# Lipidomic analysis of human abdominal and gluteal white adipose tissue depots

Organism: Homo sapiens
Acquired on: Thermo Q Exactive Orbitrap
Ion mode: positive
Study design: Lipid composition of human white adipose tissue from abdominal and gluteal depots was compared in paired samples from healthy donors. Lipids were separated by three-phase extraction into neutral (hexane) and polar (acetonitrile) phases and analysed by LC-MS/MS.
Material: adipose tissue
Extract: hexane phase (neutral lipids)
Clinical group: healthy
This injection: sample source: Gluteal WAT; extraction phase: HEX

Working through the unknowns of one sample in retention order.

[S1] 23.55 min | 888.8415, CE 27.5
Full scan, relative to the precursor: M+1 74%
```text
67.055|49.1 [C5H7+]
69.071|55.2 [C5H9+]
71.086|72.0 [C5H11+]
81.071|86.0 [C6H9+]
83.086|75.3 [C6H11+]
85.102|50.5 [C6H13+]
93.070|16.0 [C7H9+]
95.086|100.0 [C7H11+]
97.102|62.1 [C7H13+]
99.081|8.8 [C6H11O+]
99.117|7.3 [C7H15+]
107.086|15.5 [C8H11+]
109.102|66.1 [C8H13+]
111.117|34.0 [C8H15+]
121.102|43.8
123.117|33.1
135.117|48.2
137.133|15.2
149.133|24.9
151.148|11.1 [C11H19+]
163.148|9.4 [C12H19+]
165.164|7.8 [C12H21+]
240.269|13.5 [C16H34N+]
247.242|12.0 [C18H31+]
265.253|36.1 [C18H33O+]
293.284|10.7 [C20H37O+]
322.347|8.0 [C22H44N+]
521.458|17.0 [C33H61O4+]
549.489|78.4 [C35H65O4+]
577.520|46.6 [C37H69O4+]
589.519|23.4
591.535|8.7
601.519|9.7
603.536|38.5 [C39H71O4+]
605.551|11.3
631.567|97.0 [C41H75O4+]
```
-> Ion formula probably C57H110NO5+.

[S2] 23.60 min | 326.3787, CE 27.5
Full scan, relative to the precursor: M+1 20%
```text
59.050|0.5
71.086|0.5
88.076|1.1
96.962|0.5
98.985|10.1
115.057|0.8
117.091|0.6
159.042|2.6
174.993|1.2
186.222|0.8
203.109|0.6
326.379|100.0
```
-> Ion formula probably C22H48N+.

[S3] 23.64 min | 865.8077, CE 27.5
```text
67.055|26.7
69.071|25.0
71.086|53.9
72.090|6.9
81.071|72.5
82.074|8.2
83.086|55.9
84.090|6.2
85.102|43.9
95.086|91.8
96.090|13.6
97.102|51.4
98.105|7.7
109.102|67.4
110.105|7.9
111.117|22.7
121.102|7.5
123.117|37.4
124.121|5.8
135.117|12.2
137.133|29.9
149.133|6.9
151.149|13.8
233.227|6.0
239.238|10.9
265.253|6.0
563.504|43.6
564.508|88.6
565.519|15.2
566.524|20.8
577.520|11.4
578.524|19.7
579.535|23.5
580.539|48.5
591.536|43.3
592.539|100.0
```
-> Ion formula C54H106NO6+; adduct and structure open. Likely class: Glycerolipids. The selected precursor is its M+1 isotope peak.
